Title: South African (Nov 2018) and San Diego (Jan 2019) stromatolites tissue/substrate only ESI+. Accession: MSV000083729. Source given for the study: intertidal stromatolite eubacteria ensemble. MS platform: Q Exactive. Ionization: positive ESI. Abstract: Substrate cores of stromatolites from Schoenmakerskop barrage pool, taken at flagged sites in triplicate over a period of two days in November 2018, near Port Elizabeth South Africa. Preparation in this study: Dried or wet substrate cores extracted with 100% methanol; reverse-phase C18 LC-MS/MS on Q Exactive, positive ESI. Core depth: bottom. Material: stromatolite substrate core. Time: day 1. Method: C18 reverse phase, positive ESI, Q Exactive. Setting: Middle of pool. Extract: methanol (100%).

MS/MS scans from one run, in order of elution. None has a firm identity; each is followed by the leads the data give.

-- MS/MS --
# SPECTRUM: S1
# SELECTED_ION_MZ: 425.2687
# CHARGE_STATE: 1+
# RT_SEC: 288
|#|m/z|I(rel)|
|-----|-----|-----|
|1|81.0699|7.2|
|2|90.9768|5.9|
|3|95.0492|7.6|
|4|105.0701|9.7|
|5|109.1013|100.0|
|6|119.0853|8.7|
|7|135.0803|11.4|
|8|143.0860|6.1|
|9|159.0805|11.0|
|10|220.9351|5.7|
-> Tentatively Apo-10a(2)-fucoxanthinal, CC(C=CC=O)=CC=CC=C(C)C=CC=C(C)C(=O)CC12OC1(C)CC(O)CC2(C)C or a related isomer (C27H36O4, [M+H]+). Class: Prenol lipids.
Peak formulas, by exact mass: 81.0699 C6H9+ | 95.0492 C6H7O+ | 105.0701 C8H9+ | 109.1013 C8H13+ | 119.0853 C9H11+ | 135.0803 C9H11O+ | 143.0860 C11H11+ | 159.0805 C11H11O+
Candidates for C27H36O4 [M+H]+, with the chance of each: Apo-10a(2)-fucoxanthinal, CC(C=CC=O)=CC=CC=C(C)C=CC=C(C)C(=O)CC12OC1(C)CC(O)CC2(C)C (0.40) | CC(C=CC=O)=CC=CC=C(C)C=CC=C(C)C(=O)CC(=O)C1(C)CC(O)CC1(C)C (in silico) (0.05) | none of these (0.55)

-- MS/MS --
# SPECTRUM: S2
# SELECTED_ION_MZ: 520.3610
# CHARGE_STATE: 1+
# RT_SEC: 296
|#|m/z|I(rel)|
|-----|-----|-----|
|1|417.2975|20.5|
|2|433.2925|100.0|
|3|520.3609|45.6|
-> Tentative composition C28H51NNaO6+. This scan alone may not settle the call.
Peak formulas, by exact mass: 417.2975 C24H42NaO4+ | 433.2925 C24H42NaO5+ (C4H9NO lost) | 520.3609 C28H51NNaO6+ (precursor)

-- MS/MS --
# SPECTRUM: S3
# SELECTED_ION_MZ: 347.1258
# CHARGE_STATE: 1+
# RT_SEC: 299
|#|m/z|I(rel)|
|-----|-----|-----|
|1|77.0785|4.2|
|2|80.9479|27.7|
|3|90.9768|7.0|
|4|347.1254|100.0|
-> Composition C20H20NaO4+; not identified further. Another ion of the same compound would help confirm this.

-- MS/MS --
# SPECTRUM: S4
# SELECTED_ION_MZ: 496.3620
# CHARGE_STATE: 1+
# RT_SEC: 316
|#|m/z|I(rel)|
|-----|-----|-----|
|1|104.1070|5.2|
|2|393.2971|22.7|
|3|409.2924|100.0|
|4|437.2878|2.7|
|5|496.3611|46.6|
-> Tentative composition C26H51NNaO6+. This scan alone may not settle the call.
Peak formulas, by exact mass: 104.1070 C5H14NO+ | 393.2971 C22H42NaO4+ | 409.2924 C22H42NaO5+ (C4H9NO lost) | 496.3611 C26H51NNaO6+ (precursor)

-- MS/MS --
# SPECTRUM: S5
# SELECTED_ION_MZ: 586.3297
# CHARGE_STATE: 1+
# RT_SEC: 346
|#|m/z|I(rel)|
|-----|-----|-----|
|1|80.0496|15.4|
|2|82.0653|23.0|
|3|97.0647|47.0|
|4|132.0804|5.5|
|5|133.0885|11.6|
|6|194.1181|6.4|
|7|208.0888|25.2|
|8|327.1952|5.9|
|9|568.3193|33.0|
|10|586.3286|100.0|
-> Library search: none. Candidate ion formulas, none certain: C33H49NO6P+ (score 0.53, explains 90%); C40H44NO3+ (score 0.30, explains 90%); C35H44N3O5+ (score 0.14, explains 90%). If C33H49NO6P+: assigned ions: 568.3193 C33H47NO5P+, 327.1952 C21H27O3+, 194.1181 C11H16NO2+, 132.0804 C9H10N+, 97.0647 C6H9O+, 82.0653 C5H8N+, 80.0496 C5H6N+. Losses from the precursor: H2O to 568.3193.

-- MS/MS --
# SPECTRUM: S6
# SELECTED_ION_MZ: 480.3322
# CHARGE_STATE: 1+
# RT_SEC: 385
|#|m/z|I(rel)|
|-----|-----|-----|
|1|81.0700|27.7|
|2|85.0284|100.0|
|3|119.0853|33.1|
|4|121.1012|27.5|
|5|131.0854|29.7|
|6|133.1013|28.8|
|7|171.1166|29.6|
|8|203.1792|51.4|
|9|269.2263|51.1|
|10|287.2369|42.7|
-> C27H46NO6+; most likely C27H42O6 as [M+NH4]+. No structure assigned.
Peak formulas, by exact mass: 81.0700 C6H9+ | 85.0284 C4H5O2+ | 119.0853 C9H11+ | 121.1012 C9H13+ | 131.0854 C10H11+ | 133.1013 C10H13+ | 171.1166 C13H15+ | 203.1792 C15H23+ | 269.2263 C20H29+ | 287.2369 C20H31O+
Candidates for C27H42O6 [M+NH4]+, with the chance of each: C=C(COCC(O)COC(=O)CCCC=CCC=CCC=CCC=CCCCCC)C(=O)O (0.21) | none of these (0.79)

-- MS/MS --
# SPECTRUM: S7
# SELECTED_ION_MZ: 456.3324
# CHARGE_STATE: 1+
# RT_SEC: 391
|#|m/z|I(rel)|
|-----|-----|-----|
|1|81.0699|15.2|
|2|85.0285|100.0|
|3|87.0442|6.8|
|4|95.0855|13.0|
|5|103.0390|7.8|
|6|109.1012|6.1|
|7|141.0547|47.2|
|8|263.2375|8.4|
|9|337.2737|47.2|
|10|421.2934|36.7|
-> Tentative composition C25H46NO6+.
Peak formulas, by exact mass: 81.0699 C6H9+ | 85.0285 C4H5O2+ | 87.0442 C4H7O2+ | 95.0855 C7H11+ | 103.0390 C4H7O3+ | 109.1012 C8H13+ | 141.0547 C7H9O3+ | 263.2375 C18H31O+ | 337.2737 C21H37O3+ | 421.2934 C25H41O5+ (H2O + NH3 lost)

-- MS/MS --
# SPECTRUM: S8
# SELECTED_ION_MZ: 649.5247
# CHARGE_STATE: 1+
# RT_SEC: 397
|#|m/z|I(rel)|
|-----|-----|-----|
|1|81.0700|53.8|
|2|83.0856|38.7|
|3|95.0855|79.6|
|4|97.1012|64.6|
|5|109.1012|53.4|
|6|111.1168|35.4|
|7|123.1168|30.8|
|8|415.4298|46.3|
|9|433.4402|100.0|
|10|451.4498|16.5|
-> Composition C36H73O9+; not identified further. Class: Fatty Acyls.
Peak formulas, by exact mass: 81.0700 C6H9+ | 83.0856 C6H11+ | 95.0855 C7H11+ | 97.1012 C7H13+ | 109.1012 C8H13+ | 111.1168 C8H15+ | 123.1168 C9H15+ | 451.4498 C30H59O2+

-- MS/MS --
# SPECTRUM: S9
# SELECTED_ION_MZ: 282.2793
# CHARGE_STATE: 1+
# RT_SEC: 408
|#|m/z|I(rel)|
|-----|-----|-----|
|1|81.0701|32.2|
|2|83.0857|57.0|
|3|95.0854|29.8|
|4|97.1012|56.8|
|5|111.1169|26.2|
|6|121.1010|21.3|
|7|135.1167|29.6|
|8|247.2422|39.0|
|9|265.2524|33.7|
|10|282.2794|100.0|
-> A weak lead: FA 18:1 amide, C18H35NO, [M+H]+.
Peak formulas, by exact mass: 81.0701 C6H9+ | 83.0857 C6H11+ | 95.0854 C7H11+ | 97.1012 C7H13+ | 111.1169 C8H15+ | 121.1010 C9H13+ | 135.1167 C10H15+ | 247.2422 C18H31+ (H2O + NH3 lost) | 265.2524 C18H33O+ (NH3 lost) | 282.2794 C18H36NO+ (precursor)

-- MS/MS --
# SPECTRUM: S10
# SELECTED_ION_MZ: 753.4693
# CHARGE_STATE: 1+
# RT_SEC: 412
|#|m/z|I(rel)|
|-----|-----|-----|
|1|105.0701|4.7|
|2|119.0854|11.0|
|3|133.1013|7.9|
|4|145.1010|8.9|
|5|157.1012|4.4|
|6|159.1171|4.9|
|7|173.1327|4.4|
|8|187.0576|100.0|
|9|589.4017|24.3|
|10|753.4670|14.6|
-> C46H66NaO7+; most likely C46H66O7 as [M+Na]+. No structure assigned. Class: Prenol lipids.
Peak formulas, by exact mass: 105.0701 C8H9+ | 119.0854 C9H11+ | 133.1013 C10H13+ | 145.1010 C11H13+ | 157.1012 C12H13+ | 159.1171 C12H15+ | 173.1327 C13H17+ | 187.0576 C6H12NaO5+ | 589.4017 C40H54NaO2+ | 753.4670 C46H66NaO7+ (precursor)
Candidates for C46H66O7 [M+Na]+, with the chance of each: Myxoxanthophyll, CC(C=CC=C(C)C=CC=C(C)C=CC(OC1OC(C)C(O)C(O)C1O)C(C)(C)O)=CC=CC=C(C)C=CC=C(C)C=CC1=C(C)CC(O)CC1(C)C (0.16) | none of these (0.84)

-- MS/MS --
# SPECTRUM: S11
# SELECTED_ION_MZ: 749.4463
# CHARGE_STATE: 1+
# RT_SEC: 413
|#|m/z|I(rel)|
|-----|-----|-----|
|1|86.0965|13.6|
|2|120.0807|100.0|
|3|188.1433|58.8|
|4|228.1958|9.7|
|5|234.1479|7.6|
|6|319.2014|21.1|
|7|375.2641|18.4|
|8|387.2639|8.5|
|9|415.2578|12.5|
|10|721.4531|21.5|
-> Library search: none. No confident formula. Losses from the precursor: CO to 721.4531. Low-mass fragments fit 120.0807 C8H10N+, 86.0965 C5H12N+. Often a marker: 120.0807 (phenylalanine immonium); isomers are possible.

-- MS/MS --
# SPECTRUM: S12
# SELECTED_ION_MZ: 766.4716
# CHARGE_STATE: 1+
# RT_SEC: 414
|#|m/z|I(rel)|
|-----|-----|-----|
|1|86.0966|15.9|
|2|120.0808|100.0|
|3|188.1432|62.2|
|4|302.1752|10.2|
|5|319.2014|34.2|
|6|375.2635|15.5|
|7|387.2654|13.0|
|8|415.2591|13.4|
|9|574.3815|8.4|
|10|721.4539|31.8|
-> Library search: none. No confident formula. Low-mass fragments fit 120.0808 C8H10N+, 86.0966 C5H12N+. Often a marker: 120.0808 (phenylalanine immonium), 86.0966 (leucine or isoleucine immonium); isomers are possible.

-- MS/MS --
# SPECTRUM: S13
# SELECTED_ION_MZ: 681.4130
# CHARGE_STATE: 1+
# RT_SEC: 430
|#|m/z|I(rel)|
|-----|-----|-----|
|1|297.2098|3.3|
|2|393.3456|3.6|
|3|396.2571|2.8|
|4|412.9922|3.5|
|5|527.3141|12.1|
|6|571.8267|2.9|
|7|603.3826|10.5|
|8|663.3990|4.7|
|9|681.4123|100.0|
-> Tentatively Fucoxanthin, CC(=O)OC1CC(C)(C)C(=C=CC(C)=CC=CC(C)=CC=CC=C(C)C=CC=C(C)C(=O)CC23OC2(C)CC(O)CC3(C)C)C(C)(O)C1 (C42H58O6, [M+Na]+). Class: Prenol lipids. This scan alone may not settle the call.
Peak formulas, by exact mass: 663.3990 C42H56NaO5+ (H2O lost) | 681.4123 C42H58NaO6+ (precursor)
Candidates for C42H58O6 [M+Na]+, with the chance of each: Fucoxanthin, CC(=O)OC1CC(C)(C)C(=C=CC(C)=CC=CC(C)=CC=CC=C(C)C=CC=C(C)C(=O)CC23OC2(C)CC(O)CC3(C)C)C(C)(O)C1 (0.64) | CC(=O)OC1CC(C)(C)C(=CCC(C)=CC=CC(C)=CC=CC=C(C)C=CC=C(C)C(=O)CC23OC2(C)CC(O)C2CC23C)C(C)(O)C1 (0.04) | CC(=O)OC1CC(O)C(=C=C(C)C(C)=CC=CC(C)=CC=CC=C(C)C=CC=C(C)C(=O)CC23OC2(C)CC(O)CC3(C)C)C(C)(C)C1 (0.04) | CC(=O)OC1CC(C)(C)C(=CCC(C)=CC=CC(C)=CC=CC=C(C)C=CC=C(C)C(=O)CC23OC2(C)CC(O)CC32CC2)C(C)(O)C1 (0.03) | CC(=O)OC1CC(C)(C)C2(C=CC(C)=CC=CC(C)=CC=CC=C(C)C=CC=C(C)C(=O)CC34OC3(C)CC(O)CC4(C)C)OC2(C)C1 (0.03) | none of these (0.22)

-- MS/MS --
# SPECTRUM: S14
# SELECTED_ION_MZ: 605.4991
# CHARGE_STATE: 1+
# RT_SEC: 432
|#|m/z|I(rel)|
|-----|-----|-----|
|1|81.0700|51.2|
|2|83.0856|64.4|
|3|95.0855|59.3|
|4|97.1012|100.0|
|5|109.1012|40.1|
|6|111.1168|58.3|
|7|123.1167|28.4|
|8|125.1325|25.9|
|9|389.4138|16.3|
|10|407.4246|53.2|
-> Tentatively CC(O)CCCCCCCCCCCCCCCCCCCCCCCC(O)CCOC1OC(CO)C(O)C(O)C1O or a related isomer (C34H68O8, [M+H]+). Class: Fatty Acyls.
Peak formulas, by exact mass: 81.0700 C6H9+ | 83.0856 C6H11+ | 95.0855 C7H11+ | 97.1012 C7H13+ | 109.1012 C8H13+ | 111.1168 C8H15+ | 123.1167 C9H15+ | 125.1325 C9H17+ | 407.4246 C28H55O+
Candidates for C34H68O8 [M+H]+, with the chance of each: CC(O)CCCCCCCCCCCCCCCCCCCCCCCC(O)CCOC1OC(CO)C(O)C(O)C1O (0.65) | CC(CCCCCCCCCCCCCCCCCCCCCCCC(O)CCO)OC1OC(CO)C(O)C(O)C1O (in silico) (0.03) | none of these (0.32)

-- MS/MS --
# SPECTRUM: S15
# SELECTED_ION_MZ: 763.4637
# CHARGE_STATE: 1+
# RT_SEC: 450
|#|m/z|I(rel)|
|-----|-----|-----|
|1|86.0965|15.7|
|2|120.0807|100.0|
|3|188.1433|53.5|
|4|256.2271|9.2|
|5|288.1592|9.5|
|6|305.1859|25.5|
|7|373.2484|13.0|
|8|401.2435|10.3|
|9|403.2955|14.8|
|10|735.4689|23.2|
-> C43H63N4O8+; most likely C43H62N4O8 as [M+H]+. No structure assigned. Class: Peptidomimetics.
Peak formulas, by exact mass: 86.0965 C5H12N+ | 120.0807 C8H10N+ | 188.1433 C13H18N+ | 256.2271 C15H30NO2+ | 288.1592 C17H22NO3+ | 305.1859 C17H25N2O3+ | 373.2484 C22H33N2O3+ | 401.2435 C23H33N2O4+ | 403.2955 C24H39N2O3+ | 735.4689 C42H63N4O7+ (CO lost)
